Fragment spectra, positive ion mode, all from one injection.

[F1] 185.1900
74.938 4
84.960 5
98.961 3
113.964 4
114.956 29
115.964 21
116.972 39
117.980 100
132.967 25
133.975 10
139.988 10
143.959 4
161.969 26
Likely inorganic or metal-containing ion. Estimated probability 0.80. Retention time: 0.1 min.

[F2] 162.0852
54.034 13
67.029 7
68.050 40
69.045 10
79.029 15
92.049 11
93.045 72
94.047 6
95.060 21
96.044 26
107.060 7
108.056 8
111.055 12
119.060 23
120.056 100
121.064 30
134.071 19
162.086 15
Ion C8H9N4+, likely [M+H]+ of C8H8N4; structure open. What was isolated is the M+1 isotope of that ion. Estimated probability 0.73. Retention time: 0.1 min.

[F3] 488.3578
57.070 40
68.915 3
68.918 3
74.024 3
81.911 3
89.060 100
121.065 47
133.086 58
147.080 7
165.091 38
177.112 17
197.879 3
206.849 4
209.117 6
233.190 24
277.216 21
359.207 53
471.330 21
[M+NH4]+ of C26H46O7, probably CC(C)(C)CC(C)(C)c1ccc(OCCOCCOCCOCCOCCOCCO)cc1. Class: Benzene and substituted derivatives. Estimated probability 0.78. Retention time: 0.2 min.
Structure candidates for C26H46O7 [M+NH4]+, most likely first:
- 0.78 CC(C)(C)CC(C)(C)c1ccc(OCCOCCOCCOCCOCCOCCO)cc1
- 0.22 none of these
Peak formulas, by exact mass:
- 57.070 C4H9+ from *C(C)(C)C
- 121.065 C8H9O+
- 147.080 C10H11O+
- 165.091 C10H13O2+
- 209.117 C12H17O3+
- 233.190 C16H25O+ from *CCOc1ccc(C(C)(C)CC(C)(C)C)cc1
- 359.207 C18H31O7+ from *c1ccc(OCCOCCOCCOCCOCCOCCO)cc1
- 471.330 C26H47O7+ (NH3 lost)

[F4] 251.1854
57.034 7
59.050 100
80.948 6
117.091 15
[M+H]+ of C12H26O5; a weak lead is Tetrapropylene glycol, CC(O)COC(C)COC(C)COC(C)CO or something close to it. Class: Organooxygen compounds. Estimated probability 0.51. Retention time: 2.0 min.
Structure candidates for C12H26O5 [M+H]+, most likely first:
- 0.33 Tetrapropylene glycol, CC(O)COC(C)COC(C)COC(C)CO
- 0.07 CC(O)COCC(C)OC(C)COCC(C)O
- 0.06 1-[2-[2-(2-hydroxypropoxy)propoxy]propoxy]propan-2-ol, CC(O)COCC(C)OCC(C)OCC(C)O
- 0.04 3-[3-[3-(3-hydroxypropoxy)propoxy]propoxy]propan-1-ol, OCCCOCCCOCCCOCCCO
- 0.50 none of these
Peak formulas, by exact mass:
- 57.034 C3H5O+
- 59.050 C3H7O+
- 117.091 C6H13O2+

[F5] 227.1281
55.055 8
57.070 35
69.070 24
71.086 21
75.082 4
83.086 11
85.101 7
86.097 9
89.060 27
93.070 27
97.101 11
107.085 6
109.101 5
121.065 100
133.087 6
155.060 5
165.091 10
Ion C12H19O4+, likely [M+H]+ of C12H18O4; structure open. Estimated probability 0.77. Retention time: 0.1 min.
Structure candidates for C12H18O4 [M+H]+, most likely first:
- 0.27 2-[2-(2-phenoxyethoxy)ethoxy]ethanol, OCCOCCOCCOc1ccccc1
- 0.73 none of these
Peak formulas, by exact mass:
- 55.055 C4H7+
- 57.070 C4H9+
- 69.070 C5H9+
- 71.086 C5H11+
- 83.086 C6H11+
- 85.101 C6H13+
- 89.060 C4H9O2+
- 93.070 C7H9+
- 97.101 C7H13+
- 107.085 C8H11+
- 109.101 C8H13+
- 121.065 C8H9O+
- 133.087 C6H13O3+ (C6H6O lost)
- 165.091 C10H13O2+ (C2H6O2 lost)

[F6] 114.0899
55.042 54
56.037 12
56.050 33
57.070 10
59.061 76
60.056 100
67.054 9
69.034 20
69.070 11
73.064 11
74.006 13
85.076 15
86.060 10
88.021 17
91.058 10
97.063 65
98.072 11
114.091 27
Losses from the precursor: NH3 to 97.063. No formula scored well. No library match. Retention time: 0.1 min.

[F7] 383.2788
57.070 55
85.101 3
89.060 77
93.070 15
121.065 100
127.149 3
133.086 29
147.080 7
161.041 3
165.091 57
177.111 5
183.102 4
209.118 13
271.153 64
[M+H]+ of C22H38O5, probably Triton X-45(n=4), CC(C)(C)CC(C)(C)c1ccc(OCCOCCOCCOCCO)cc1. Class: Benzene and substituted derivatives. Estimated probability 0.77. Retention time: 0.1 min.
Structure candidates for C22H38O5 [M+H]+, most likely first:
- 0.77 Triton X-45(n=4), CC(C)(C)CC(C)(C)c1ccc(OCCOCCOCCOCCO)cc1
- 0.23 none of these
Peak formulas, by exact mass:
- 57.070 C4H9+ from *C(C)(C)C
- 93.070 C7H9+
- 121.065 C8H9O+
- 147.080 C10H11O+
- 165.091 C10H13O2+
- 209.118 C12H17O3+
- 271.153 C14H23O5+ from *c1ccc(OCCOCCOCCOCCO)cc1

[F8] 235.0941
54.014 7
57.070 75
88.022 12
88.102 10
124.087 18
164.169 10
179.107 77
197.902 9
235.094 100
Tentative composition C12H12N4Na+. Another ion of the same compound would help confirm this. Retention time: 1.9 min.

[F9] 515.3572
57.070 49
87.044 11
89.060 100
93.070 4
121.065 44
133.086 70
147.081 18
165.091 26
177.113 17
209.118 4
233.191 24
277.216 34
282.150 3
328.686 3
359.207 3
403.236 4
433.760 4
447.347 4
[M+H]+ of C28H50O8, probably CC(C)(C)CC(C)(C)c1ccc(OCCOCCOCCOCCOCCOCCOCCO)cc1. Class: Benzene and substituted derivatives. Estimated probability 0.72. Retention time: 0.1 min.
Structure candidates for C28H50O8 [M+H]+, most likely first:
- 0.72 CC(C)(C)CC(C)(C)c1ccc(OCCOCCOCCOCCOCCOCCOCCO)cc1
- 0.28 none of these
Peak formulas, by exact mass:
- 57.070 C4H9+ from *C(C)(C)C
- 87.044 C4H7O2+
- 93.070 C7H9+
- 121.065 C8H9O+
- 147.081 C10H11O+
- 165.091 C10H13O2+
- 209.118 C12H17O3+
- 233.191 C16H25O+ from *CCOc1ccc(C(C)(C)CC(C)(C)C)cc1
- 277.216 C18H29O2+ from *CCOCCOc1ccc(C(C)(C)CC(C)(C)C)cc1

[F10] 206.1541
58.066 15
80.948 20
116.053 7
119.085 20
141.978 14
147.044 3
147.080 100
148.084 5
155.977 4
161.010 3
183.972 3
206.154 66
Tentative composition C13H20NO+. This spectrum alone may not be enough to confirm it. Estimated probability 0.84. Retention time: 1.9 min.
Structure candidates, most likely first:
- 0.09 CC(=O)c1ccc(CC[N+](C)(C)C)cc1 as [M]+ (in silico)
- 0.09 CCCNC1CCc2c(O)cccc2C1 as [M+H]+
- 0.82 none of these
Peak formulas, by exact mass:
- 58.066 C3H8N+
- 119.085 C9H11+ (C4H9NO lost)
- 147.080 C10H11O+ (C3H9N lost)
- 206.154 precursor

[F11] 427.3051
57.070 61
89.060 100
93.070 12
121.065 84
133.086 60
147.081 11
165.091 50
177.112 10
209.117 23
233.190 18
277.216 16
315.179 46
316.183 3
Tentatively CC(C)(C)CC(C)(C)c1ccc(OCCOCCOCCOCCOCCO)cc1 (C24H42O6, [M+H]+). Class: Benzene and substituted derivatives. Estimated probability 0.70. Retention time: 0.1 min.
Structure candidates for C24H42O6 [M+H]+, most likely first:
- 0.70 CC(C)(C)CC(C)(C)c1ccc(OCCOCCOCCOCCOCCO)cc1
- 0.30 none of these
Peak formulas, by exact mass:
- 57.070 C4H9+
- 93.070 C7H9+
- 121.065 C8H9O+
- 147.081 C10H11O+
- 165.091 C10H13O2+
- 209.117 C12H17O3+
- 233.190 C16H25O+
- 277.216 C18H29O2+
- 315.179 C16H27O6+

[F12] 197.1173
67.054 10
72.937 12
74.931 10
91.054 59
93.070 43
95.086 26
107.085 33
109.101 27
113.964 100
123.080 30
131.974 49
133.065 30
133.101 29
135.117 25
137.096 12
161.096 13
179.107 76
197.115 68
Losses from the precursor: H2O to 179.107, 2 H2O to 161.096, C2H4O2 to 137.096, CH2O2 + H2O to 133.101. No formula scored well. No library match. Retention time: 2.0 min.

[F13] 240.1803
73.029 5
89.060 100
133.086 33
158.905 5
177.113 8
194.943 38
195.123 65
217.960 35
Ion C10H26NO5+, likely [M+NH4]+ of C10H22O5; structure open. Class: Organooxygen compounds. Estimated probability 0.78. Retention time: 1.8 min.
Structure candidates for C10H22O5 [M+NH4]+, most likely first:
- 0.29 3,6,9,12-Tetraoxatetradecan-1-ol, CCOCCOCCOCCOCCO
- 0.71 none of these
Peak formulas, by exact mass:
- 73.029 C3H5O2+
- 89.060 C4H9O2+
- 195.123 C8H19O5+ (C2H7N lost)

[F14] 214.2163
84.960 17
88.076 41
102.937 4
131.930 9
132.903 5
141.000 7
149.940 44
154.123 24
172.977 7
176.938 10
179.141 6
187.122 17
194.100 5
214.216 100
Ion C13H28NO+, likely [M+H]+ of C13H27NO; structure open. Retention time: 0.8 min.

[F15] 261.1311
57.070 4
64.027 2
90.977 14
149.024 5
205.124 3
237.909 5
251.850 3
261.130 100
The ion is C10H22NaO6+. Another ion of the same compound would help confirm this. Retention time: 1.9 min.

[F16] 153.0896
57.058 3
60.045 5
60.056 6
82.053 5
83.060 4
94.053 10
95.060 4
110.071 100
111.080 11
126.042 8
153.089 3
Losses from the precursor: C2H2O to 111.080. No formula scored well. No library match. Retention time: 0.1 min.

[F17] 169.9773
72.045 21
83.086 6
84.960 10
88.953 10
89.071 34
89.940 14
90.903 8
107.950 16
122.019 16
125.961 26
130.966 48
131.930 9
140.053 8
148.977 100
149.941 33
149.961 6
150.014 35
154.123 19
Likely inorganic or metal-containing ion. Estimated probability 0.80. Retention time: 0.4 min.

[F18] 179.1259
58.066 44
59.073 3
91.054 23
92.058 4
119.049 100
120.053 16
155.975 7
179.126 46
The ion is C11H16NO+. What was isolated is the M+1 isotope of that ion. Estimated probability 0.98. Retention time: 1.2 min.

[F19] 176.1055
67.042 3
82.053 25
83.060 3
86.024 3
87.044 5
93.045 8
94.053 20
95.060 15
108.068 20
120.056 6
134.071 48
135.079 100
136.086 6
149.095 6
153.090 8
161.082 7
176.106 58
Tentative composition C9H15NNaO+. Another ion of the same compound would help confirm this. Retention time: 0.1 min.

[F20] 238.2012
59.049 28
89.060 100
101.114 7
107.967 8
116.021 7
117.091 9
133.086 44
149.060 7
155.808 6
Tentative composition C11H28NO4+. Class: Organooxygen compounds. Estimated probability 0.66. Retention time: 1.9 min.
Structure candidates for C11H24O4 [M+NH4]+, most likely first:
- 0.06 2-[2-(2-pentoxyethoxy)ethoxy]ethanol, CCCCCOCCOCCOCCO
- 0.04 1-[2-[2-(2-methoxyethoxy)ethoxy]ethoxy]butane, CCCCOCCOCCOCCOC
- 0.90 none of these
Peak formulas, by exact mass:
- 59.049 C3H7O+
- 89.060 C4H9O2+
- 117.091 C6H13O2+

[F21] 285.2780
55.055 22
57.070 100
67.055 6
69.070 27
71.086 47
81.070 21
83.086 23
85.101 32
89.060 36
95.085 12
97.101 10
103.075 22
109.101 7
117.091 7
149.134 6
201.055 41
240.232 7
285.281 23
[M+H]+ of C18H36O2; a weak lead is stearic acid, CCCCCCCCCCCCCCCCCC(=O)O or something close to it. Class: Fatty Acyls. Estimated probability 0.52. Retention time: 0.1 min.
Structure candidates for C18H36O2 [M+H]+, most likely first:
- 0.52 stearic acid, CCCCCCCCCCCCCCCCCC(=O)O
- 0.06 ethyl hexadecanoate, CCCCCCCCCCCCCCCC(=O)OCC
- 0.42 none of these
Peak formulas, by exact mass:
- 55.055 C4H7+
- 57.070 C4H9+
- 67.055 C5H7+
- 69.070 C5H9+
- 71.086 C5H11+
- 81.070 C6H9+
- 83.086 C6H11+
- 85.101 C6H13+
- 95.085 C7H11+
- 97.101 C7H13+
- 103.075 C5H11O2+
- 109.101 C8H13+
- 117.091 C6H13O2+
- 285.281 precursor

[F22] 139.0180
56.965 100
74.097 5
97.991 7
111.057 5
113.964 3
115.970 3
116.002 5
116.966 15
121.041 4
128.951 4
Likely inorganic or metal-containing ion. Estimated probability 0.80. Retention time: 2.0 min.

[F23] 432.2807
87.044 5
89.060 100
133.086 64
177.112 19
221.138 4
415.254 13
[M+NH4]+ of C18H38O10, probably Nonaethylene glycol, OCCOCCOCCOCCOCCOCCOCCOCCOCCO. Class: Organooxygen compounds. Estimated probability 0.88. Retention time: 1.9 min.
Structure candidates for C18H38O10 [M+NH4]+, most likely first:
- 0.88 Nonaethylene glycol, OCCOCCOCCOCCOCCOCCOCCOCCOCCO
- 0.12 none of these
Peak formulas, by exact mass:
- 87.044 C4H7O2+
- 89.060 C4H9O2+ from *CCOCCO
- 133.086 C6H13O3+ from *CCOCCOCCO
- 177.112 C8H17O4+ from *CCOCCOCCOCCO
- 415.254 C18H39O10+ (NH3 lost)

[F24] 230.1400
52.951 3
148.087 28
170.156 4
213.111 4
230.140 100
Ion C12H16N5+, likely [M+H]+ of C12H15N5; structure open. Estimated probability 0.89. Retention time: 1.9 min.
Peak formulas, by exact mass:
- 148.087 C8H10N3+ (C4H6N2 lost)
- 230.140 precursor

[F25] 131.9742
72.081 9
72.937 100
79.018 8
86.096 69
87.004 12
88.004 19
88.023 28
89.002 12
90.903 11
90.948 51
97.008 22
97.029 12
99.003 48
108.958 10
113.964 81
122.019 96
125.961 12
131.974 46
Likely iron adduct ion: FeC2H6NO2+. Estimated probability 0.97. Retention time: 1.8 min.

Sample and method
Acquired on: Q Exactive
Sample: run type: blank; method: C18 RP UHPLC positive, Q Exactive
Title: Neurogerm Core buffer-stored samples.
Repository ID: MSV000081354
